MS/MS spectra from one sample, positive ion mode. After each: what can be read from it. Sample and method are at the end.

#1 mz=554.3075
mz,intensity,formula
109.0995,125,C8H13+
115.0394,121,C5H7O3+
130.0620,111,
136.9272,69,
140.0683,130,
268.2639,163,C17H34NO+
285.2382,108,
299.2561,122,C18H35O3+
300.2637,116,
383.2766,196,C22H39O5+ (C3H10NO5P lost)
384.2958,82,
413.2866,999,C23H41O6+ (C2H8NO4P lost)
414.2934,194,C19H45NO6P+ (C6H4O4 lost)
437.1903,103,C19H34O9P+ (C6H15NO lost)
Annotation?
A weak lead: PE 20:1;O2, C25H48NO10P, [M+H]+. (p = 0.58). RT 370 s.

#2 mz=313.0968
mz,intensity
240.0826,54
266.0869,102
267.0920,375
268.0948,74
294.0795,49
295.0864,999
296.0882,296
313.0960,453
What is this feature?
Ranked ion formulas (unconfirmed): C20H13N2O2+ (score 0.72, explains 60%); C17H14FN2O3+ (score 0.27, explains 68%). The first would be C20H12N2O2 as [M+H]+. Under C20H13N2O2+: peaks explained: 295.0864 C20H11N2O+, 267.0920 C19H11N2+, 240.0826 C18H10N+. Mass differences fit H2O to 295.0864, CH2O2 to 267.0920. RT 405 s.

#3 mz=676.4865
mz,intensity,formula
99.1171,141,C7H15+
121.1009,221,C9H13+
131.0373,190,
135.1141,147,
163.9036,155,
198.0560,147,C12H8NO2+
237.2165,149,
299.2569,376,C18H35O3+
300.2569,234,
535.4712,999,C34H63O4+ (C2H8NO4P lost)
536.4736,867,
537.4874,538,C34H65O4+ (C2H6NO4P lost)
538.4839,205,C33H64NO4+ (C3H7O4P lost)
673.4231,180,
Which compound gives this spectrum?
Probably PE 31:1, C36H70NO8P, as [M+H]+. (p = 0.75). RT 547 s.

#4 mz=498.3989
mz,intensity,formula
89.0594,663,C4H9O2+
133.0851,999,C6H13O3+
134.0895,146,
168.9942,118,
177.1118,419,C8H17O4+
199.2022,266,
221.1367,236,C10H21O5+
243.2295,314,C15H31O2+
283.1763,184,C12H27O7+
288.2586,129,
327.1997,386,C14H31O8+ (C11H25N lost)
327.2854,138,
328.1999,132,C13H30NO8+ (C12H26 lost)
481.3684,252,C25H53O8+ (NH3 lost)
What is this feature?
Best ion formula, uncertain: C25H56NO8+. (p = 0.58). RT 419 s.
Ranked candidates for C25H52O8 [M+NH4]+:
- CCCCCCCCCCCOCCOCCOCCOCCOCCOCCOCCO, p=0.14
- none of these, p=0.86

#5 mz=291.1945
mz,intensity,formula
109.1033,95,
111.0718,95,
115.9603,99,
119.0883,102,
134.1088,109,
147.0812,102,C10H11O+ (C8H16O2 lost)
203.1011,119,
204.1334,99,
218.1572,124,
221.0911,127,
232.1766,109,
233.1538,145,C15H21O2+ (C3H6O lost)
249.1846,999,C16H25O2+ (C2H2O lost)
250.1843,408,
Which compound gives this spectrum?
Best ion formula, uncertain: C18H27O3+. (p = 0.73). RT 385 s.
Ranked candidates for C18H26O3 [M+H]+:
- Inocoterone acetate, CCC1=C2CCC3(C)C(OC(C)=O)CCC3C2CCC1=O, p=0.49
- none of these, p=0.51

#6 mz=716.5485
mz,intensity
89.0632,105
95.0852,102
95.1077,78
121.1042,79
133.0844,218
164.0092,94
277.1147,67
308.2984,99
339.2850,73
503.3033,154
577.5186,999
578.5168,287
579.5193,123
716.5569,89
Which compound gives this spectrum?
Not annotated. RT 476 s.

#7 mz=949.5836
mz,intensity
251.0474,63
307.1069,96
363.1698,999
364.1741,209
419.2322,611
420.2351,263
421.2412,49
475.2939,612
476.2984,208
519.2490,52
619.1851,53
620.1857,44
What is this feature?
Best ion formula, uncertain: C56H87O8P2+. (p = 0.68). RT 488 s.

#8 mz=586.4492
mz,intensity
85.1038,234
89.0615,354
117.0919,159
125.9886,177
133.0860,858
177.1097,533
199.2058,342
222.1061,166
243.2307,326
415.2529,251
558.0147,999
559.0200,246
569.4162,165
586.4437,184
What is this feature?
Best ion formula, uncertain: C29H64NO10+. A better scan would help confirm this. RT 416 s.

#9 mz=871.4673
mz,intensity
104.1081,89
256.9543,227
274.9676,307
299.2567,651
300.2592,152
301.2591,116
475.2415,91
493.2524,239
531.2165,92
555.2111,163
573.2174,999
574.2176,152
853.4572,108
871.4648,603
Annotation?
Mass differences fit H2O to 853.4572. By mass alone: 104.1081 C5H14NO+. RT 411 s.

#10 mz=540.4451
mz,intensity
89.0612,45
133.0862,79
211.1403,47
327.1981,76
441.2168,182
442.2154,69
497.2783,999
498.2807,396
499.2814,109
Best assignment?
Best ion formula, uncertain: C28H62NO8+. Much of the strong signal is not assigned to this ion. RT 484 s.

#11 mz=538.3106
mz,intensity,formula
99.0442,127,C5H7O2+
110.0811,66,
111.1130,94,
155.0091,78,C3H8O5P+
173.0805,139,C8H13O4+
207.2106,132,C15H27+
268.2635,111,C17H34NO+
280.0806,70,
299.2577,78,C18H35O3+
329.2032,87,
337.1384,68,C14H26O7P+
354.2724,71,
397.2935,999,C23H41O5+ (C2H8NO4P lost)
398.2989,282,
Which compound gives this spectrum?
A weak lead: PE 20:1;O, C25H48NO9P, [M+H]+. (p = 0.60). RT 379 s.

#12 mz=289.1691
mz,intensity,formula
156.0777,40,
167.0719,40,
180.0787,63,
182.0959,62,C13H12N+ (C7H9N lost)
183.1032,65,
197.1064,265,C13H13N2+ (C7H8 lost)
198.1145,999,
199.1180,221,
289.1658,110,
Annotation?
[M+H]+ of C20H20N2; best candidate, uncertain: DTPD, Cc1ccccc1Nc1ccc(Nc2ccccc2C)cc1. Class: Benzene and substituted derivatives. (p = 0.66). RT 442 s.
Ranked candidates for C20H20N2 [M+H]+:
- DTPD, Cc1ccccc1Nc1ccc(Nc2ccccc2C)cc1, p=0.66
- 1-N,4-N-bis(4-methylphenyl)benzene-1,4-diamine, Cc1ccc(Nc2ccc(Nc3ccc(C)cc3)cc2)cc1, p=0.08
- 1-N,4-N-bis(3-methylphenyl)benzene-1,4-diamine, Cc1cccc(Nc2ccc(Nc3cccc(C)c3)cc2)c1, p=0.03
- none of these, p=0.23

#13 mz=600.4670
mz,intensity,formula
89.0603,362,C4H9O2+
94.0677,148,
133.0856,999,C6H13O3+
177.1124,369,C8H17O4+
221.1322,158,C17H17+
223.1562,172,C10H23O5+
283.1764,150,C12H27O7+
301.1411,477,
321.2440,151,C20H33O3+
325.2105,190,
327.2014,253,C14H31O8+
327.2331,328,C22H31O2+
415.2560,450,C18H39O10+ (C12H27N lost)
600.4604,189,
Which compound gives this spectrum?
[M+NH4]+ of C30H62O10; probably Polidocanol, CCCCCCCCCCCCOCCOCCOCCOCCOCCOCCOCCOCCOCCO or a near isomer. (p = 0.77). RT 433 s.
Ranked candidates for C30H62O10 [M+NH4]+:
- Polidocanol, CCCCCCCCCCCCOCCOCCOCCOCCOCCOCCOCCOCCOCCO, p=0.77
- none of these, p=0.23

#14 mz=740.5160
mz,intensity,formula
97.0991,74,
120.9648,59,
164.0085,318,
247.2381,66,
265.2523,124,C18H33O+
308.2919,60,C20H38NO+
577.5124,79,
578.5162,58,C36H68NO4+ (C5H7O4P lost)
599.4966,75,
603.5295,999,
604.5334,67,
697.4668,92,
698.4749,54,C38H69NO8P+ (C3H6 lost)
740.5099,131,
Best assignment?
Best ion formula, uncertain: C41H75NO8P+. A better scan would help confirm this. (p = 0.55). RT 561 s.

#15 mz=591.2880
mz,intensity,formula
147.0768,49,C8H12NaO+
176.9909,89,
195.0030,999,C3H9NaO6P+
196.0029,60,
197.0952,49,
353.2636,76,
376.8984,48,
397.2936,319,
398.2933,78,
399.3018,76,
419.2723,355,
420.2751,142,
421.2811,52,
591.2886,102,C26H49NaO11P+ (precursor)
Identity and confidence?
Best ion formula, uncertain: C26H49NaO11P+. RT 391 s.

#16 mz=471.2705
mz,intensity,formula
98.9866,124,
110.0707,118,
144.0703,129,
173.0195,159,C3H10O6P+
174.0233,128,
234.0862,123,
299.2582,999,C18H35O3+ (C3H9O6P lost)
300.2587,262,
301.2162,124,C20H29O2+ (CH15O7P lost)
304.1765,129,
325.0743,128,
335.1541,209,
379.2268,156,C18H36O6P+ (C3H8O3 lost)
435.2593,183,
What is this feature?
A weak lead: LPG 15:0, C21H43O9P, [M+H]+. A better scan would help confirm this. (p = 0.68). RT 377 s.

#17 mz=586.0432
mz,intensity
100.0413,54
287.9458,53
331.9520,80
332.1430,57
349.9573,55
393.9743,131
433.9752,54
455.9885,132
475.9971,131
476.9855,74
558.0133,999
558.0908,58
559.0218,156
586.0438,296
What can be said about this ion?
Mass differences fit C2H4 to 558.0133. By mass alone: 100.0413 C4H6NO2+. RT 558 s.

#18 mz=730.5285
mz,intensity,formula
117.0899,206,C6H13O2+
135.1171,119,C10H15+
165.1657,93,C12H21+
175.1285,95,
195.0001,122,
233.2278,96,C17H29+
265.2478,105,
447.2885,97,C23H44O6P+
589.4239,103,C32H62O7P+ (C8H15NO lost)
589.5159,999,C38H69O4+ (C2H8NO4P lost)
590.5216,464,
713.3874,91,
728.4894,630,
728.9933,503,
Best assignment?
Best ion formula, uncertain: C40H77NO8P+. RT 548 s.

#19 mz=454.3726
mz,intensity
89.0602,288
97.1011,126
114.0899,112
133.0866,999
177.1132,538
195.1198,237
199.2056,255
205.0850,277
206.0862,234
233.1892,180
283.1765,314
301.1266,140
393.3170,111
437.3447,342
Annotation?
Mass differences fit NH3 to 437.3447. By mass alone: 97.1011 C7H13+, 89.0602 C4H9O2+. RT 420 s.

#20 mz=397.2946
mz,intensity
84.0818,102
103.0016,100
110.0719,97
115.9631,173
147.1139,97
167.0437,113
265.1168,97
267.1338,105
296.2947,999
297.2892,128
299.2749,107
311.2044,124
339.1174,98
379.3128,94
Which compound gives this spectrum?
By mass alone: 103.0016 C3H3O4+, 84.0818 C5H10N+. RT 389 s.

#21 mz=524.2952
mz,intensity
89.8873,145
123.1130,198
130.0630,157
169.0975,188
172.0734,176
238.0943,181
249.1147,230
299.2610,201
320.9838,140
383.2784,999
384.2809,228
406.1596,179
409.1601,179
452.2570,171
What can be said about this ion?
Mass differences fit C2H8NO4P to 383.2784. RT 367 s.

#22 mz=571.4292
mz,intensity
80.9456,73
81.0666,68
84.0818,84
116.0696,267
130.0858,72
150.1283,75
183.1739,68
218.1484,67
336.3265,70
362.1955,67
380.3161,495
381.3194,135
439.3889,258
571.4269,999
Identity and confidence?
Mass differences fit C5H8O4 to 439.3889. By mass alone: 150.1283 C10H16N+, 116.0696 C5H10NO2+, 84.0818 C5H10N+. RT 401 s.

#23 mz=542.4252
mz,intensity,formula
85.0991,188,
89.0610,305,C4H9O2+
97.1010,133,C7H13+
133.0858,999,C6H13O3+
155.1802,199,C11H23+
177.1127,360,C8H17O4+
243.2276,172,
263.1423,136,
287.2563,206,C17H35O3+
293.2078,154,
343.2228,187,
371.2247,176,C16H35O9+ (C11H25N lost)
390.2353,147,
525.3936,260,
Best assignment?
Best ion formula, uncertain: C27H60NO9+. (p = 0.58). RT 418 s.
Ranked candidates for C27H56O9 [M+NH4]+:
- CCCCCCCCCCCOCCOCCOCCOCCOCCOCCOCCOCCO, p=0.27
- none of these, p=0.73

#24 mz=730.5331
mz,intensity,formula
107.0882,77,
117.0881,75,
125.0015,70,C2H6O4P+
137.1320,92,C10H17+
173.0938,81,
184.0753,153,
195.0020,80,
265.2480,87,
294.2787,96,C19H36NO+
321.2297,72,
324.0324,83,
589.5160,999,C38H69O4+ (C2H8NO4P lost)
590.5198,576,
591.5251,195,
Best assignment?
Best ion formula, uncertain: C40H77NO8P+. Class: Glycerophospholipids. (p = 0.90). RT 468 s.

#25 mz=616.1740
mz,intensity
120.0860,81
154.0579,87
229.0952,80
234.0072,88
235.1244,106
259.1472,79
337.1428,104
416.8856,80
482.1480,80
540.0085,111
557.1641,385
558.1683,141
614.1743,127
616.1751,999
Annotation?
Unassigned. RT 372 s.

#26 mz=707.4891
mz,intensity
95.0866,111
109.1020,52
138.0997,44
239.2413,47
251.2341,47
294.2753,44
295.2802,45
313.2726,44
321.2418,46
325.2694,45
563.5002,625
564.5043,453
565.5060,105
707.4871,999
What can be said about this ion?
By mass alone: 109.1020 C8H13+, 95.0866 C7H11+. RT 453 s.

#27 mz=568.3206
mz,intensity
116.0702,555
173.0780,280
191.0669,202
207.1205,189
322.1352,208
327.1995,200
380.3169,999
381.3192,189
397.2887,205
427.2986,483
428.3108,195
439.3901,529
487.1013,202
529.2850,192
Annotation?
Mass differences fit C2H8NO4P to 427.2986. By mass alone: 116.0702 C5H10NO2+. RT 400 s.

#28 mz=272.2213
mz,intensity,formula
95.0838,94,C7H11+ (C8H19NO3 lost)
98.0869,95,
106.0867,82,C4H12NO2+ (C11H18O lost)
108.0983,95,
117.0752,86,
128.0624,121,
164.0183,95,
173.0989,83,
184.2059,999,C12H26N+ (C3H4O3 lost)
185.2101,304,
195.0908,105,
257.2626,84,
257.3104,83,
270.3136,423,
Identity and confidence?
Best ion formula, uncertain: C15H30NO3+. (p = 0.84). RT 378 s.
Ranked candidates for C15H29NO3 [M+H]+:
- 2-acetamidotridecanoic acid, CCCCCCCCCCCC(NC(C)=O)C(=O)O, p=0.20
- none of these, p=0.80

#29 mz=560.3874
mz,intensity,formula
162.1292,82,C11H16N+
163.1095,62,C9H16NaO+
190.1223,128,
236.1291,143,C13H18NO3+
254.1370,151,
305.1661,60,
388.2471,142,C21H35NNaO4+ (C10H20O2 lost)
448.2626,211,C23H39NNaO6+ (C8H16 lost)
500.3683,269,C29H51NNaO4+ (C2H4O2 lost)
501.3720,112,
557.4371,64,
558.3743,91,
558.4355,81,
560.3882,999,C31H55NNaO6+ (precursor)
What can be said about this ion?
C31H55NNaO6+; most likely C31H55NO6 as [M+Na]+. No structure assigned. A better scan would help confirm this. (p = 0.71). RT 564 s.

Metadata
Source given for the study: environmental samples
Instrument: maXis
Preparation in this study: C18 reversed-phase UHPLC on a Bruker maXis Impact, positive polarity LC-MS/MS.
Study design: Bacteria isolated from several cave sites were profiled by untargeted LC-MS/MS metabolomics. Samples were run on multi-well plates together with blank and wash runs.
Material: bacterial isolate
Setting: cave
Study: Cave Bacteria Metabolic Profiling
Accession: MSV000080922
